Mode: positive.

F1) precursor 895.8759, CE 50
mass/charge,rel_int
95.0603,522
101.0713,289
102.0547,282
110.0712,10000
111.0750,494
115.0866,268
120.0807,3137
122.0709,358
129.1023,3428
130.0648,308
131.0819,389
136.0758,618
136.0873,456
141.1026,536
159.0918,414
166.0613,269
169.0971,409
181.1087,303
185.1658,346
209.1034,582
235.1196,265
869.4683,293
Low-mass fragments fit 141.1026 C7H13N2O+, 136.0758 C8H10NO+, 129.1023 C6H13N2O+, 120.0807 C8H10N+, 110.0712 C5H8N3+, 95.0603 C5H7N2+. Often a marker: 120.0807 (phenylalanine immonium), 110.0712 (histidine immonium); isomers are possible. The spectrum may be mixed. RT 16.7 min.

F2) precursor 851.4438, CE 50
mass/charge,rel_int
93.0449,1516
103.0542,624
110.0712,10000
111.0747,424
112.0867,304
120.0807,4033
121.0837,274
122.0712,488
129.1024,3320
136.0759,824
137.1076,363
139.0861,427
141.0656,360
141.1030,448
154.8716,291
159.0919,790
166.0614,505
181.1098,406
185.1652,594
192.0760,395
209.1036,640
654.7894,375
Low-mass fragments fit 159.0919 C10H11N2+, 136.0759 C8H10NO+, 129.1024 C6H13N2O+, 120.0807 C8H10N+, 110.0712 C5H8N3+, 103.0542 C8H7+, 93.0449 C5H5N2+. Often a marker: 120.0807 (phenylalanine immonium), 110.0712 (histidine immonium); isomers are possible. RT 16.7 min.

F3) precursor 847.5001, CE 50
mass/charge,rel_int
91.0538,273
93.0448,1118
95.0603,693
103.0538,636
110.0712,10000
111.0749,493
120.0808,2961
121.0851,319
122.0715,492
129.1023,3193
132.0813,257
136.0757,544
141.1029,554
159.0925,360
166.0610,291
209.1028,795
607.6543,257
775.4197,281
Low-mass fragments fit 136.0757 C8H10NO+, 129.1023 C6H13N2O+, 120.0808 C8H10N+, 110.0712 C5H8N3+, 103.0538 C8H7+, 95.0603 C5H7N2+, 93.0448 C5H5N2+. Often a marker: 120.0808 (phenylalanine immonium), 110.0712 (histidine immonium); isomers are possible. The spectrum may be mixed. RT 16.7 min.

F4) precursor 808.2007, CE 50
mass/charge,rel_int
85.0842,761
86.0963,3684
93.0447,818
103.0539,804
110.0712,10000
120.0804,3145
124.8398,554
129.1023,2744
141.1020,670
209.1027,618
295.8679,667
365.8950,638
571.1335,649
Low-mass fragments fit 141.1020 C7H13N2O+, 129.1023 C6H13N2O+, 120.0804 C8H10N+, 110.0712 C5H8N3+, 103.0539 C8H7+, 93.0447 C5H5N2+, 86.0963 C5H12N+. Often a marker: 120.0804 (phenylalanine immonium), 110.0712 (histidine immonium), 86.0963 (leucine or isoleucine immonium); isomers are possible. The spectrum may be mixed. RT 16.7 min.

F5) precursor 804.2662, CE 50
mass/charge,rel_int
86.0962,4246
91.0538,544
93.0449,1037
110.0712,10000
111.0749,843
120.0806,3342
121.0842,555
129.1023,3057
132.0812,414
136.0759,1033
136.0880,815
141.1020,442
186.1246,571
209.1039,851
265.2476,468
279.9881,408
Low-mass fragments fit 136.0759 C8H10NO+, 129.1023 C6H13N2O+, 120.0806 C8H10N+, 110.0712 C5H8N3+, 93.0449 C5H5N2+, 91.0538 C7H7+, 86.0962 C5H12N+. Often a marker: 120.0806 (phenylalanine immonium), 110.0712 (histidine immonium), 86.0962 (leucine or isoleucine immonium); isomers are possible. The spectrum may be mixed. RT 16.8 min.

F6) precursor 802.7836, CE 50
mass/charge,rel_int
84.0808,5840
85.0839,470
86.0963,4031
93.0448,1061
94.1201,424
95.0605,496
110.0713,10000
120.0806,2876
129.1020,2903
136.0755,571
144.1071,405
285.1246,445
Low-mass fragments fit 136.0755 C8H10NO+, 129.1020 C6H13N2O+, 120.0806 C8H10N+, 110.0713 C5H8N3+, 93.0448 C5H5N2+, 86.0963 C5H12N+, 84.0808 C5H10N+. Often a marker: 120.0806 (phenylalanine immonium), 110.0713 (histidine immonium), 86.0963 (leucine or isoleucine immonium); isomers are possible. The spectrum may be mixed. RT 16.8 min.

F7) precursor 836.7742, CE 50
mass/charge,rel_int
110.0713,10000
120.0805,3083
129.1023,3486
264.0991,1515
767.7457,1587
Low-mass fragments fit 129.1023 C6H13N2O+, 120.0805 C8H10N+, 110.0713 C5H8N3+. Often a marker: 120.0805 (phenylalanine immonium), 110.0713 (histidine immonium); isomers are possible. RT 16.9 min.

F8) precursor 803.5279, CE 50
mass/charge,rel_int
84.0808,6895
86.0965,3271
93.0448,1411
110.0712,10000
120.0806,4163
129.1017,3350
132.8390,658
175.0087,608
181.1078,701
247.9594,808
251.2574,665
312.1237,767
Low-mass fragments fit 129.1017 C6H13N2O+, 120.0806 C8H10N+, 110.0712 C5H8N3+, 93.0448 C5H5N2+, 86.0965 C5H12N+, 84.0808 C5H10N+. Often a marker: 120.0806 (phenylalanine immonium), 110.0712 (histidine immonium), 86.0965 (leucine or isoleucine immonium); isomers are possible. RT 16.9 min.

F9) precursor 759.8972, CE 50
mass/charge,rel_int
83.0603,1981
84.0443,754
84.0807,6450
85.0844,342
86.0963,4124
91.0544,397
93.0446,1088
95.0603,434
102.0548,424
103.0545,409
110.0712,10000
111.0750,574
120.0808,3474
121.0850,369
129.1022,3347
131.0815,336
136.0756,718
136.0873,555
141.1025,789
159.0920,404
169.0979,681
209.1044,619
Low-mass fragments fit 141.1025 C7H13N2O+, 136.0873 C7H10N3+, 136.0756 C8H10NO+, 129.1022 C6H13N2O+, 120.0808 C8H10N+, 110.0712 C5H8N3+, 93.0446 C5H5N2+, 86.0963 C5H12N+, 84.0807 C5H10N+, 84.0443 C4H6NO+, 83.0603 C4H7N2+. Often a marker: 120.0808 (phenylalanine immonium), 110.0712 (histidine immonium), 86.0963 (leucine or isoleucine immonium); isomers are possible. The spectrum may be mixed. RT 17.1 min.

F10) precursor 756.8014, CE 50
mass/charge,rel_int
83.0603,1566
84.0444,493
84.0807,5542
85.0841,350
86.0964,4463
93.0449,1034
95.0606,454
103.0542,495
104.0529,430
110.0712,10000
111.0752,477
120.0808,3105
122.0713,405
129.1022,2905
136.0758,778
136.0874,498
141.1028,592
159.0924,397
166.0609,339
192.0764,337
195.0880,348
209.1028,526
Low-mass fragments fit 136.0758 C8H10NO+, 129.1022 C6H13N2O+, 120.0808 C8H10N+, 110.0712 C5H8N3+, 93.0449 C5H5N2+, 86.0964 C5H12N+, 84.0807 C5H10N+, 83.0603 C4H7N2+. Often a marker: 120.0808 (phenylalanine immonium), 110.0712 (histidine immonium), 86.0964 (leucine or isoleucine immonium); isomers are possible. The spectrum may be mixed. RT 17.1 min.

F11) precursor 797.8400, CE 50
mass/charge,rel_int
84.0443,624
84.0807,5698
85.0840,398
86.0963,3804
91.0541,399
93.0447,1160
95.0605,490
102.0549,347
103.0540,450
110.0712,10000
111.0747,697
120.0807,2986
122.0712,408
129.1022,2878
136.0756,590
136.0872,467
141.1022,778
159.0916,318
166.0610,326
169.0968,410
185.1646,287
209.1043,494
Low-mass fragments fit 141.1022 C7H13N2O+, 136.0756 C8H10NO+, 129.1022 C6H13N2O+, 120.0807 C8H10N+, 110.0712 C5H8N3+, 93.0447 C5H5N2+, 86.0963 C5H12N+, 84.0807 C5H10N+, 84.0443 C4H6NO+. Often a marker: 120.0807 (phenylalanine immonium), 110.0712 (histidine immonium), 86.0963 (leucine or isoleucine immonium); isomers are possible. The spectrum may be mixed. RT 17.2 min.

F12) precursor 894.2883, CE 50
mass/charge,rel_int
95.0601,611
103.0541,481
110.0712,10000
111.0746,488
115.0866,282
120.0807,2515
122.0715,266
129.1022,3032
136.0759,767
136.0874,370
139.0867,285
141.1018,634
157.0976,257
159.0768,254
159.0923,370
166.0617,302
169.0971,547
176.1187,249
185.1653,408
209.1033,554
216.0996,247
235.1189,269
Low-mass fragments fit 169.0971 C8H13N2O2+, 141.1018 C7H13N2O+, 136.0759 C8H10NO+, 129.1022 C6H13N2O+, 120.0807 C8H10N+, 110.0712 C5H8N3+, 95.0601 C5H7N2+. Often a marker: 120.0807 (phenylalanine immonium), 110.0712 (histidine immonium); isomers are possible. The spectrum may be mixed. RT 17.3 min.

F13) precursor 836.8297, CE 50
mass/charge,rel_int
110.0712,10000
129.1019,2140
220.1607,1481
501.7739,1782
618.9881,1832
Low-mass fragments fit 129.1019 C6H13N2O+, 110.0712 C5H8N3+. Often a marker: 110.0712 (histidine immonium); isomers are possible. The spectrum may be mixed. RT 17.3 min.

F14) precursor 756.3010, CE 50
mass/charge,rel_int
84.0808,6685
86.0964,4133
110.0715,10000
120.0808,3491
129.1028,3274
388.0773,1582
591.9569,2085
Low-mass fragments fit 120.0808 C8H10N+, 110.0715 C5H8N3+, 86.0964 C5H12N+, 84.0808 C5H10N+. Often a marker: 120.0808 (phenylalanine immonium), 110.0715 (histidine immonium), 86.0964 (leucine or isoleucine immonium); isomers are possible. The spectrum may be mixed. RT 17.3 min.

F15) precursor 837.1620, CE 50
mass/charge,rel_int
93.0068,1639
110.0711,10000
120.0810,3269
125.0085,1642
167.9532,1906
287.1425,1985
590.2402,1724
Low-mass fragments fit 120.0810 C8H10N+, 110.0711 C5H8N3+. Often a marker: 120.0810 (phenylalanine immonium), 110.0711 (histidine immonium); isomers are possible. The spectrum may be mixed. RT 17.3 min.

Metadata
Source: Homo sapiens (uninfected)
Acquired on: Thermo Orbitrap Exploris 240
Health: uninfected
Material: red blood cells
Dose: 41 µM
Time: 12 h
Sample: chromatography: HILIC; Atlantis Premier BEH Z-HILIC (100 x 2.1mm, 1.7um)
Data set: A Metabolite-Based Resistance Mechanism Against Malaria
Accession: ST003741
